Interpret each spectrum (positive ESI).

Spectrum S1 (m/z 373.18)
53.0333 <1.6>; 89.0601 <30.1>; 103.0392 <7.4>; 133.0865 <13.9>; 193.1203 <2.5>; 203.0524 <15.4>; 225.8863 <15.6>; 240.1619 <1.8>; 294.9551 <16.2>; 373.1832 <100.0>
By mass alone: 103.0392 C4H7O3+, 89.0601 C4H9O2+. RT 1.4 min.

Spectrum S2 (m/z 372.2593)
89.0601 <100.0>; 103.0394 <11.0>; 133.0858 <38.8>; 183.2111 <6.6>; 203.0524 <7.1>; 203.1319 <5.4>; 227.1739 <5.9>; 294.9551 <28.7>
By mass alone: 103.0394 C4H7O3+, 89.0601 C4H9O2+. RT 1.4 min.

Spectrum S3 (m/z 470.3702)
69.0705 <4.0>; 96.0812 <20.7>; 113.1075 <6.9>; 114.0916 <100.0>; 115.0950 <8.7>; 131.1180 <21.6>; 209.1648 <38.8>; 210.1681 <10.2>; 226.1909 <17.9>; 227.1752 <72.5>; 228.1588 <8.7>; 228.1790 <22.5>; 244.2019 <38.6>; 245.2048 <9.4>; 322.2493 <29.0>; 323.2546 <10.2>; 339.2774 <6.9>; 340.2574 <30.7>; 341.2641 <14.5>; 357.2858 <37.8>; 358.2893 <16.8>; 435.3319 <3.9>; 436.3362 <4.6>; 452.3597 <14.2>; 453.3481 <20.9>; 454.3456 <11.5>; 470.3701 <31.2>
By mass alone: 114.0916 C6H12NO+, 113.1075 C6H13N2+, 96.0812 C6H10N+. RT 1.4 min.

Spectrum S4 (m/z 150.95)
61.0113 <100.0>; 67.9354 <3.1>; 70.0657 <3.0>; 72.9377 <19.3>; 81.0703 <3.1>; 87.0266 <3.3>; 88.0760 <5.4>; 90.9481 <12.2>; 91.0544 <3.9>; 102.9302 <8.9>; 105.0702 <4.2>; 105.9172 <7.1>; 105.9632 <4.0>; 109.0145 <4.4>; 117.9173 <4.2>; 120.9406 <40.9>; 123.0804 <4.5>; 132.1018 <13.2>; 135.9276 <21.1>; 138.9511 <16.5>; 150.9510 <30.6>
Likely inorganic or metal-containing ion. A better scan would help confirm this. RT 1.4 min.

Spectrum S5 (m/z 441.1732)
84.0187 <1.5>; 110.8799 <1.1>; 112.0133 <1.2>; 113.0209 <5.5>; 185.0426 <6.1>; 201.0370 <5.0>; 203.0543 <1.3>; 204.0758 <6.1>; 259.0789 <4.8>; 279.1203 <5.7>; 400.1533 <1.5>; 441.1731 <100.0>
Not annotated. RT 1.4 min.

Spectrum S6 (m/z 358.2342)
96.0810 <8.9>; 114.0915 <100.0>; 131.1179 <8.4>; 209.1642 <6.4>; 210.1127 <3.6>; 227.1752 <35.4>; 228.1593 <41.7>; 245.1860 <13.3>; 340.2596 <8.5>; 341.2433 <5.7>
By mass alone: 114.0915 C6H12NO+, 96.0810 C6H10N+. RT 1.4 min.

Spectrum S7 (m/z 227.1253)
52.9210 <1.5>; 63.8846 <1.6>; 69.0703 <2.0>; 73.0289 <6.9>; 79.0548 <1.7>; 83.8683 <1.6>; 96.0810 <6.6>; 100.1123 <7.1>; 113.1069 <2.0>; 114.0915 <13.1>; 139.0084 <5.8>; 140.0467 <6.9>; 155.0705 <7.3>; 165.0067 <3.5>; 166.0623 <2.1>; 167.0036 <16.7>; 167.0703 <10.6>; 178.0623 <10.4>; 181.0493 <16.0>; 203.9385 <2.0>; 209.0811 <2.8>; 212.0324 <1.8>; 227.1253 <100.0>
By mass alone: 96.0810 C6H10N+, 73.0289 C3H5O2+, 69.0703 C5H9+. RT 1.4 min.

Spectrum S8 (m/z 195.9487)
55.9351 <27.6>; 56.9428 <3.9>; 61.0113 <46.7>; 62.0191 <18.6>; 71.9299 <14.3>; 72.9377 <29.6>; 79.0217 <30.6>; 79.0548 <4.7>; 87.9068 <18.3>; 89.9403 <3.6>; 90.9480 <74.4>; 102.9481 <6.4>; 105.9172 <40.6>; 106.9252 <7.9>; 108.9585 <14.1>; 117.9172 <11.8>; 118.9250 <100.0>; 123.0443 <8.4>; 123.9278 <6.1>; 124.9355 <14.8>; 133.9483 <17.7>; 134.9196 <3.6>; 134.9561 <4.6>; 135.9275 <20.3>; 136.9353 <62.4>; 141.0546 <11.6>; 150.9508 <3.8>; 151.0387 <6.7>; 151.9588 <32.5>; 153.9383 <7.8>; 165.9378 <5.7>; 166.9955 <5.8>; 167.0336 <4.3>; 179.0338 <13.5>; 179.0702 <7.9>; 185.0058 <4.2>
Likely inorganic or metal-containing ion. RT 1.5 min.

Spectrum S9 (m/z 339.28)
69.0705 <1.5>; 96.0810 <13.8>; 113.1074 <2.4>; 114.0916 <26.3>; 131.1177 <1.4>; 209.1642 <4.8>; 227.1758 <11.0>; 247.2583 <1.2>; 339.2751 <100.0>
By mass alone: 114.0916 C6H12NO+, 113.1074 C6H13N2+, 96.0810 C6H10N+, 69.0705 C5H9+. RT 1.5 min.

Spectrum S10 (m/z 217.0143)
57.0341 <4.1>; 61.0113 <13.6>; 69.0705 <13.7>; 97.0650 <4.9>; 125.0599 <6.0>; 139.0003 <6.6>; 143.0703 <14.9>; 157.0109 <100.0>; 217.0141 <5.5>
Not annotated. RT 1.5 min.

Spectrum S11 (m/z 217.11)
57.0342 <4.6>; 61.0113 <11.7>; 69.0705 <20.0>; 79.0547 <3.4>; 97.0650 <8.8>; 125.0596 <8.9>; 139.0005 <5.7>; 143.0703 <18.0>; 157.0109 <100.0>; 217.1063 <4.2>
By mass alone: 97.0650 C6H9O+, 69.0705 C5H9+. RT 1.5 min.

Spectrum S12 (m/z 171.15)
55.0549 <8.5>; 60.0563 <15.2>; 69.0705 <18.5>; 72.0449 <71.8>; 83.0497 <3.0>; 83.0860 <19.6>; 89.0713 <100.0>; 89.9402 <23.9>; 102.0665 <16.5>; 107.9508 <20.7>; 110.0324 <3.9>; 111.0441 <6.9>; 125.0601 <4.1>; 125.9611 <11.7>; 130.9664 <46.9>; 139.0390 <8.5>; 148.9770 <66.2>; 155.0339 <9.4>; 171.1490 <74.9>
By mass alone: 89.0713 C3H9N2O+, 83.0860 C6H11+, 72.0449 C3H6NO+, 69.0705 C5H9+, 55.0549 C4H7+. RT 1.5 min.

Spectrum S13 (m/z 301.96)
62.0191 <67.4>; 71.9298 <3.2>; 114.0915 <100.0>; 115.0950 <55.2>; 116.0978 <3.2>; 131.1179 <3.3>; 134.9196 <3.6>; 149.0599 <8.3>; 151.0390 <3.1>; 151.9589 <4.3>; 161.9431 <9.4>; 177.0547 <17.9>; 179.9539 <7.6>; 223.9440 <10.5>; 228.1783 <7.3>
Likely inorganic or metal-containing ion. A better scan would help confirm this. RT 1.5 min.

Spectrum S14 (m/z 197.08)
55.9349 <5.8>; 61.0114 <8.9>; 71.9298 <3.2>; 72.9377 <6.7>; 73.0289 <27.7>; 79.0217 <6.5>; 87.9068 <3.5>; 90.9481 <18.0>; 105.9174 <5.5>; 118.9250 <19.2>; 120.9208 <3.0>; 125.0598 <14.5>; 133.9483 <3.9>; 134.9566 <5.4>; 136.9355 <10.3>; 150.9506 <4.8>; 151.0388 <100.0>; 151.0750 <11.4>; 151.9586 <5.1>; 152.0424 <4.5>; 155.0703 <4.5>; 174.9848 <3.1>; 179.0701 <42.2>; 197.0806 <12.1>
By mass alone: 73.0289 C3H5O2+. RT 1.5 min.

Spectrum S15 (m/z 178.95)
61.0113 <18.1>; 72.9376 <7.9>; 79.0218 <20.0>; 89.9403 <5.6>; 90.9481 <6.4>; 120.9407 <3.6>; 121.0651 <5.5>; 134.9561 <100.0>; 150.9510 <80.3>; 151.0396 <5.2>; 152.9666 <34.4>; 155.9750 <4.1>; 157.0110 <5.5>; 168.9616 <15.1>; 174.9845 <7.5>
Likely inorganic or metal-containing ion. RT 1.5 min.

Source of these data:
Organism or sample type: Euphorbiaceae
Instrument: Q-Exactive Plus
Preparation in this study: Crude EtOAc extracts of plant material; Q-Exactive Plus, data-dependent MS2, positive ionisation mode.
Method: Q-Exactive Plus, ddMS2, positive mode
Extract: ethyl acetate
Material: plant crude extract
Setting: New Caledonia
Data set: New Caledonian Euphorbiaceae part1
